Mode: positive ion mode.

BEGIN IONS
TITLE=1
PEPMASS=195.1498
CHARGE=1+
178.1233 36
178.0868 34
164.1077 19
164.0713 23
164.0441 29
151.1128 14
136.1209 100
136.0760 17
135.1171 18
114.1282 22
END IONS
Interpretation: Precursor loses NH3 to 178.1233, CH5N to 164.1077, C3H9N to 136.0760. Fragments with one fitting formula: 164.1077 C10H14NO+, 136.0760 C8H10NO+, 135.1171 C10H15+, 114.1282 C7H16N+. Often a marker: 136.0760 (tyrosine immonium); isomers are possible. Retention 11.5 min.

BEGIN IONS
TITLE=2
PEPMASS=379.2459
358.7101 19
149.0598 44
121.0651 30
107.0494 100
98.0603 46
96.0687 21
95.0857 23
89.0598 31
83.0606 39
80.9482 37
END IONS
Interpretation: Fragments with one fitting formula: 121.0651 C8H9O+, 107.0494 C7H7O+, 98.0603 C5H8NO+, 95.0857 C7H11+, 89.0598 C4H9O2+, 83.0606 C4H7N2+. Often a marker: 89.0598 (polyethylene glycol unit); isomers are possible. Retention 13.9 min.

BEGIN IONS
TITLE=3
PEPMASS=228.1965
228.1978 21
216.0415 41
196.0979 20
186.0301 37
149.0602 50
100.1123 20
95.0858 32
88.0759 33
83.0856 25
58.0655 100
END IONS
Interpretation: Best ion formula, uncertain: C13H26NO2+. Retention 13.5 min.

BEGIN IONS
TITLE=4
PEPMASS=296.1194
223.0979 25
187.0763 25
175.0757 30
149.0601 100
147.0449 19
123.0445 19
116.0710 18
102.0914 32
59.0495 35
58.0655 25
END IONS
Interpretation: Fragments with one fitting formula: 59.0495 C3H7O+, 58.0655 C3H8N+. Retention 12.4 min.

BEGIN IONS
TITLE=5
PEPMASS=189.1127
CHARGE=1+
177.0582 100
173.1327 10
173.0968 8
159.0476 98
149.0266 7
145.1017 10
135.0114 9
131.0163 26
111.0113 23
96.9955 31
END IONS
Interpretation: Best ion formula, uncertain: C9H17O4+. This spectrum alone may not be enough to confirm it. Some main peaks are unassigned, so the spectrum may be mixed. Retention 13.5 min.

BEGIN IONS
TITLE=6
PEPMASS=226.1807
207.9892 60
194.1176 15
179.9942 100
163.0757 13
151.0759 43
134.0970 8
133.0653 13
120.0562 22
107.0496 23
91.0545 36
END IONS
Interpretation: Best ion formula, uncertain: C13H24NO2+. This spectrum alone may not be enough to confirm it. Some main peaks are unassigned, so the spectrum may be mixed. Retention 11.2 min.

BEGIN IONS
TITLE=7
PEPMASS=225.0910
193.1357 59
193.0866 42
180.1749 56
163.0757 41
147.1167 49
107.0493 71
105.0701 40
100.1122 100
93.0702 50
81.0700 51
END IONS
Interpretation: Best ion formula, uncertain: C15H13O2+. This spectrum alone may not be enough to confirm it. Retention 14.4 min.

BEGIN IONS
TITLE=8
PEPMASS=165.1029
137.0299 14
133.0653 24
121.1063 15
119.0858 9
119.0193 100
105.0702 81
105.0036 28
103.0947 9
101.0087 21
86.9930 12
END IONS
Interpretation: Best ion formula, uncertain: C9H13N2O+. This spectrum alone may not be enough to confirm it. Retention 13.2 min.

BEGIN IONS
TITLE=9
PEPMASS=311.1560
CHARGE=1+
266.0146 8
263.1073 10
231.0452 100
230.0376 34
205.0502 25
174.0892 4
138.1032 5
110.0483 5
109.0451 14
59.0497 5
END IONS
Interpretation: Best ion formula, uncertain: C19H20FN2O+. This scan alone may not settle the call. Some main peaks are unassigned, so the spectrum may be mixed. Retention 12.8 min.

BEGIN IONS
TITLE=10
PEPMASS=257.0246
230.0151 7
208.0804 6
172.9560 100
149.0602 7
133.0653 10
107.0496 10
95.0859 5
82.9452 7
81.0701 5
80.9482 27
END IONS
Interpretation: Tentative formulas, best first: C11H11Cl2N2O+ (score 0.22, explains 66%); C10H11ClN2O2P+ (score 0.10, explains 74%). Fragments with one fitting formula: 107.0496 C7H7O+. Retention 13.4 min.

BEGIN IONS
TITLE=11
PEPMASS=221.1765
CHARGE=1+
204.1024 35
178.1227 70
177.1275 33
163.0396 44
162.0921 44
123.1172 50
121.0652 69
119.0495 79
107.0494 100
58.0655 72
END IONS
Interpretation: Fragments with one fitting formula: 58.0655 C3H8N+. Retention 11.6 min.

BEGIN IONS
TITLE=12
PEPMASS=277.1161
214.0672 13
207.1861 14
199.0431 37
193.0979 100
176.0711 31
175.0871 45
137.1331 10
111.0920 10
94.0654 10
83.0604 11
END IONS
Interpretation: Fragments with one fitting formula: 111.0920 C6H11N2+, 94.0654 C6H8N+, 83.0604 C4H7N2+. Retention 12.1 min.

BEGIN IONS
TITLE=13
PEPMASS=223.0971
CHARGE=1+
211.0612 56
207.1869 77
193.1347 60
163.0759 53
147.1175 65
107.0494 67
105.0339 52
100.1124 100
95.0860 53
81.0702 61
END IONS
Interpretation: Ion C12H15O4+, likely [M+H]+ of C12H14O4; structure open. Confidence 0.93. Retention 14.3 min.
Fragment ions: 81.0702 C6H9+; 95.0860 C7H11+; 105.0339 C7H5O+; 107.0494 C7H7O+; 163.0759 C10H11O2+ loss of C2H4O2

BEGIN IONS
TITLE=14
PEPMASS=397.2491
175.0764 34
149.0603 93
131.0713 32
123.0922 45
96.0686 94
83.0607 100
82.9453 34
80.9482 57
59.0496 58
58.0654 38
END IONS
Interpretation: Tentative formulas, best first: C24H33N2O3+ (score 0.16, explains 57%). Fragments with one fitting formula: 123.0922 C7H11N2+, 83.0607 C4H7N2+, 59.0496 C3H7O+, 58.0654 C3H8N+. Retention 11.5 min.

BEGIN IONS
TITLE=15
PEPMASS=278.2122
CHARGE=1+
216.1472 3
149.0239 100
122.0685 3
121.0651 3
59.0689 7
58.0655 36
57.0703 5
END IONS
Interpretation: Composition C17H28NO2+; not identified further. Some main peaks are unassigned, so the spectrum may be mixed. Retention 12.7 min.

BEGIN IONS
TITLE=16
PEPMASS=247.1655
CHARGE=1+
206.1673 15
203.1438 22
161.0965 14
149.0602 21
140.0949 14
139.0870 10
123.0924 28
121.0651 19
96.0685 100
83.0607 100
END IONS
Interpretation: Tentative formulas, best first: C11H23N2O4+ (score 0.08, explains 64%). Fragments with one fitting formula: 83.0607 C4H7N2+. Retention 13.5 min.

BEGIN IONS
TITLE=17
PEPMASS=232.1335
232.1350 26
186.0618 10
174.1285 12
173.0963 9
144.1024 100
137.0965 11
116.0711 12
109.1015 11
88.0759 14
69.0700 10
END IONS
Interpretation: Best ion formula, uncertain: C14H18NO2+. Confidence 0.65. Retention 14.2 min.
Fragment ions: 69.0700 C5H9+; 88.0759 C4H10NO+; 109.1015 C8H13+; 116.0711 C5H10NO2+; 137.0965 C9H13O+ loss of C5H5NO; 144.1024 C7H14NO2+ loss of C7H4; 173.0963 C12H13O+ loss of C2H5NO; 174.1285 C12H16N+ loss of C2H2O2; 232.1350 C14H18NO2+ (precursor)

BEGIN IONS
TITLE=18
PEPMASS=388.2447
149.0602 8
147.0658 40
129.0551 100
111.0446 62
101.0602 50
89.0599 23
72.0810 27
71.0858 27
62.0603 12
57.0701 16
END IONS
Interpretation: Tentative formulas, best first: C18H34N3O6+ (score 0.10, explains 73%). Fragments with one fitting formula: 147.0658 C6H11O4+, 129.0551 C6H9O3+, 111.0446 C6H7O2+, 101.0602 C5H9O2+, 89.0599 C4H9O2+, 72.0810 C4H10N+, 71.0858 C5H11+, 62.0603 C2H8NO+, 57.0701 C4H9+. Often a marker: 89.0599 (polyethylene glycol unit); isomers are possible. Retention 11.4 min.

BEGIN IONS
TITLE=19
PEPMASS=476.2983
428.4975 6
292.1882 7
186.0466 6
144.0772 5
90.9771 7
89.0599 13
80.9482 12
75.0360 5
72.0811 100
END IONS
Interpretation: Tentative formulas, best first: C22H42N3O8+ (score 0.12, explains 66%). Fragments with one fitting formula: 144.0772 C5H10N3O2+, 89.0599 C4H9O2+, 72.0811 C4H10N+. Retention 11.9 min.

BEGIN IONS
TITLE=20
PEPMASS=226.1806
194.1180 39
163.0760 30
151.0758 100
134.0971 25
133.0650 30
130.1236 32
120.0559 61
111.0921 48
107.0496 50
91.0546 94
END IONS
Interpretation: Ion C13H24NO2+, likely [M+H]+ of C13H23NO2; structure open. Retention 13.9 min.

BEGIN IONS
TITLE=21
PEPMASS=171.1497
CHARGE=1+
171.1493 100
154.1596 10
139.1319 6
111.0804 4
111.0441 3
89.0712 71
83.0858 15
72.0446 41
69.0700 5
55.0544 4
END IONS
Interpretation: Tentatively 3-Cyclohexyl-1,1-dimethylurea, CN(C)C(=O)NC1CCCCC1 (C9H18N2O, [M+H]+). Confidence 0.63. Retention 11.2 min.
Possible structures for C9H18N2O [M+H]+ (probability): 3-Cyclohexyl-1,1-dimethylurea, CN(C)C(=O)NC1CCCCC1: 63%; other: 37%
Fragment ions: 55.0544 C4H7+; 69.0700 C5H9+; 72.0446 C3H6NO+ loss of C6H13N; 83.0858 C6H11+ loss of C3H8N2O; 89.0712 C3H9N2O+ loss of C6H10; 111.0804 C7H11O+ loss of C2H8N2; 171.1493 C9H19N2O+ (precursor)

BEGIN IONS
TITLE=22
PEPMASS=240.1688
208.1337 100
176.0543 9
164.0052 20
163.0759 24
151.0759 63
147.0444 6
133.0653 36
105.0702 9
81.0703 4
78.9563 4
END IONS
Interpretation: Unassigned. Retention 12.3 min.

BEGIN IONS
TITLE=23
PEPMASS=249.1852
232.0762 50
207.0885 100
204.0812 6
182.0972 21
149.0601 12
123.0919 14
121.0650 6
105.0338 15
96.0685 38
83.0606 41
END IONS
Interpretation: Fragments with one fitting formula: 121.0650 C8H9O+. Retention 13.2 min.

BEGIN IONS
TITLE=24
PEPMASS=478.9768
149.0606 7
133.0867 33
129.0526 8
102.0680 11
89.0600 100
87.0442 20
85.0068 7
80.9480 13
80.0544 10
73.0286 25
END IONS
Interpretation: Fragments with one fitting formula: 133.0867 C6H13O3+, 89.0600 C4H9O2+, 87.0442 C4H7O2+, 73.0286 C3H5O2+. Often a marker: 133.0867 (polyethylene glycol unit), 89.0600 (polyethylene glycol unit); isomers are possible. Retention 12.9 min.

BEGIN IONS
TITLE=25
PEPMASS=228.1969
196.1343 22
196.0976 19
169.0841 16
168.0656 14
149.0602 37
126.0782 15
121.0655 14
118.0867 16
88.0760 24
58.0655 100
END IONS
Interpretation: Composition C13H26NO2+; not identified further. This scan alone may not settle the call. Retention 12.8 min.

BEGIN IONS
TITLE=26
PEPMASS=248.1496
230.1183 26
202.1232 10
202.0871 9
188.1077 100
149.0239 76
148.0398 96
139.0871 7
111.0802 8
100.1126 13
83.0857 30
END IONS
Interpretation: Fragments with one fitting formula: 139.0871 C7H11N2O+, 100.1126 C6H14N+, 83.0857 C6H11+. Retention 11.4 min.

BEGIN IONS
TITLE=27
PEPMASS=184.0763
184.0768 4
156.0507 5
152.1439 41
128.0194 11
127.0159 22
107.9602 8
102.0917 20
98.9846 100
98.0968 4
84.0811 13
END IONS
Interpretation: Unknown. Retention 12.2 min.

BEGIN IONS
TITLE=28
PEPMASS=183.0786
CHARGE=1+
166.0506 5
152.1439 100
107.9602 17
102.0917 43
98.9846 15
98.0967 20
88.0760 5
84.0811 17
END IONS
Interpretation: Fragments with one fitting formula: 102.0917 C5H12NO+, 88.0760 C4H10NO+, 84.0811 C5H10N+. Often a marker: 84.0811 (lysine or pipecolate immonium); isomers are possible. Retention 12.4 min.

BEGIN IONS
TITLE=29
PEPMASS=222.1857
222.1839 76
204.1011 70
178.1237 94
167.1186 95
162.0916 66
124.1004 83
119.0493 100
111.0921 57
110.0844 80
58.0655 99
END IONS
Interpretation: Ion C14H24NO+, likely [M+H]+ of C14H23NO; structure open. Retention 11.7 min.

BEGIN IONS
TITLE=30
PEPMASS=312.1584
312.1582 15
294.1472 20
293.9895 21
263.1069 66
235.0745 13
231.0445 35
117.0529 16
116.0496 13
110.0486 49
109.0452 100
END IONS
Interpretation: Precursor loses H2O to 294.1472. Fragments with one fitting formula: 116.0496 C8H6N+. Retention 12.7 min.

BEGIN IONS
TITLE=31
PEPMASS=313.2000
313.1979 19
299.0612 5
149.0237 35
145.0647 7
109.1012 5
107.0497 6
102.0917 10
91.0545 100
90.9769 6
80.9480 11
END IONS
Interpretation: Fragments with one fitting formula: 107.0497 C7H7O+, 102.0917 C5H12NO+, 91.0545 C7H7+. Often a marker: 91.0545 (benzyl or tropylium); isomers are possible. Retention 13.9 min.

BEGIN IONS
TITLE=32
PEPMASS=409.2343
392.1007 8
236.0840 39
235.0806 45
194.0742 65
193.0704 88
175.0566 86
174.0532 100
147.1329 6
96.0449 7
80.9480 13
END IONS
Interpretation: Fragments with one fitting formula: 96.0449 C5H6NO+. Retention 11.7 min.

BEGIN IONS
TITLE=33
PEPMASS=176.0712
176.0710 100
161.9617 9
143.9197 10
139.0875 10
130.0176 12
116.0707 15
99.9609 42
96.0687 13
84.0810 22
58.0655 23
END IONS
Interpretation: Best ion formula, uncertain: C10H10NO2+. This spectrum alone may not be enough to confirm it. Retention 13.2 min.

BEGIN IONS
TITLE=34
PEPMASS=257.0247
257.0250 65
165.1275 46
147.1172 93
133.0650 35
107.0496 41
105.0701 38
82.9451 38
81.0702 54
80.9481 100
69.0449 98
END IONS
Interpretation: Fragments with one fitting formula: 107.0496 C7H7O+, 105.0701 C8H9+, 69.0449 C3H5N2+. Retention 14.4 min.

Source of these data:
Instrument: Q Exactive
Study design: Swiss wastewater treatment plant effluent samples were measured by LC-HRMS/MS for retrospective non-target analysis in regulatory water monitoring. Samples come from many plants collected in two different weeks.
Preparation in this study: Wastewater effluent samples, LC-HRMS/MS on Q Exactive, positive ionisation mode.
This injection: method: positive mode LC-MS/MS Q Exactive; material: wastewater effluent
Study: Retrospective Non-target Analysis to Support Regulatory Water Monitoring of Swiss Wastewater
Tags: wastewater, wastewater effluent
